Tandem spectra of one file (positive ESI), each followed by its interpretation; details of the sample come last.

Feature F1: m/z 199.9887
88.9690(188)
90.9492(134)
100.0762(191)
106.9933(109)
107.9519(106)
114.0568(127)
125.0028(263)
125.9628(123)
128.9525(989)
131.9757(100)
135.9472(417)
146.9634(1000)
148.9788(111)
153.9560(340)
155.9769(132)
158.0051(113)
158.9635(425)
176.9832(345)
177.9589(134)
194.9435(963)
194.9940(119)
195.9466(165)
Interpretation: Likely inorganic or metal-containing ion. RT = 92 s

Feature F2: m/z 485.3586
101.0018(45)
102.0918(970) C5H12NO+
123.1183(56) C9H15+
184.1719(64) C11H22NO+ from *C1CC(C)(C)N(CCO)C(C)(C)C1
243.2527(48)
297.8050(54)
302.1988(60) C15H28NO5+ from *OC(=O)CCC(=O)OC1CC(C)(C)N(CCO)C(C)(C)C1
485.3584(1000) C26H49N2O6+ (precursor)
Interpretation: [M+H]+ of C26H48N2O6, probably CC1(C)CC(OC(=O)CCC(=O)OC2CC(C)(C)N(CCO)C(C)(C)C2)CC(C)(C)N1CCO. Class: Piperidines. RT = 93 s.
Structure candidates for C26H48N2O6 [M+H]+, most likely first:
CC1(C)CC(OC(=O)CCC(=O)OC2CC(C)(C)N(CCO)C(C)(C)C2)CC(C)(C)N1CCO (0.71)
CCON1C(C)(C)CC(OC(=O)CCC(=O)OC2CC(C)(C)N(OCC)C(C)(C)C2)CC1(C)C (0.04)
not listed (0.25)

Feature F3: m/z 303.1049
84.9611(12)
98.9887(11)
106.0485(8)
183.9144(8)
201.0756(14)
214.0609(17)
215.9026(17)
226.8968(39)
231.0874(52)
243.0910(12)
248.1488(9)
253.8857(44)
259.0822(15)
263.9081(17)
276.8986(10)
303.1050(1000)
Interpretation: Best ion formula, uncertain: C11H20NaO8+. RT = 97 s

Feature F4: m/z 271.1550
84.9603(31)
106.0653(36)
108.0687(54)
123.0919(1000) C7H11N2+
124.0954(74)
149.0713(60) C8H9N2O+
156.1750(62)
192.9112(25)
248.8997(21)
271.1554(117) C15H19N4O+ (precursor)
Interpretation: Best ion formula, uncertain: C15H19N4O+. RT = 97 s.
Structure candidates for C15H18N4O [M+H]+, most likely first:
1,3-bis(5-amino-2-methylphenyl)urea, Cc1ccc(N)cc1NC(=O)Nc1cc(N)ccc1C (0.23)
1,3-bis(3-amino-4-methylphenyl)urea, Cc1ccc(NC(=O)Nc2ccc(C)c(N)c2)cc1N (0.07)
not listed (0.70)

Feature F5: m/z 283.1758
81.0712(63) C6H9+
83.0867(66) C6H11+
84.9609(45)
88.0408(234)
89.0603(1000) C4H9O2+ from *CCOCCO
95.0872(73) C7H11+
103.0767(93) C5H11O2+
133.0863(428)
149.0712(373)
167.0829(98)
192.0789(96)
207.1153(227)
239.1508(119) C10H23O6+ loss of C2H4O
259.9029(58)
274.9132(56)
283.1749(84) C12H27O7+ (precursor)
Interpretation: [M+H]+ of C12H26O7, probably Hexaethylene glycol, OCCOCCOCCOCCOCCOCCO. Class: Organooxygen compounds. RT = 98 s.
Structure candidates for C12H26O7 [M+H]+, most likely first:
Hexaethylene glycol, OCCOCCOCCOCCOCCOCCO (0.88)
not listed (0.12)

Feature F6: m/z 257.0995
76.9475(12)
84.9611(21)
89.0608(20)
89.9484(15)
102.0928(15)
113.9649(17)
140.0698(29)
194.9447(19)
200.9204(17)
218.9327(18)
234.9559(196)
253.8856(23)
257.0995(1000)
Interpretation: Best ion formula, uncertain: C10H18NaO6+. Another ion of the same compound would help confirm this. RT = 98 s

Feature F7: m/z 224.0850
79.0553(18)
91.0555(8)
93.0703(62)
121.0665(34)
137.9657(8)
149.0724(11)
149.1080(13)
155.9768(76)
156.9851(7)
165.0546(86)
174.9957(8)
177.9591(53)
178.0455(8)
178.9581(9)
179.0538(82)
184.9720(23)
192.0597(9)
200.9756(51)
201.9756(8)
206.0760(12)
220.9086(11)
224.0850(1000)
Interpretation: Precursor loses H2O to 206.0760, CH4O to 192.0597. Low-mass fragments fit 93.0703 C7H9+, 79.0553 C6H7+. No formula scored well. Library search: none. RT = 101 s

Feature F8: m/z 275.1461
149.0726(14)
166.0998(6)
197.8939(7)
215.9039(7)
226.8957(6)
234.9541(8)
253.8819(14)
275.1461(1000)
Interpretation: Ion formula C11H24NaO6+; adduct and structure open. Another ion of the same compound would help confirm this. RT = 101 s

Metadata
Source: Homo sapiens
MS platform: Q Exactive
Study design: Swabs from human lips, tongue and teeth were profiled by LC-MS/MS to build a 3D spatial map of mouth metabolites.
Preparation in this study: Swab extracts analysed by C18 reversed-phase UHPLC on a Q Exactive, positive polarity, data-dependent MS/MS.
Material: mouth swab
Method: C18 RP-UHPLC, Q Exactive, positive mode
Title: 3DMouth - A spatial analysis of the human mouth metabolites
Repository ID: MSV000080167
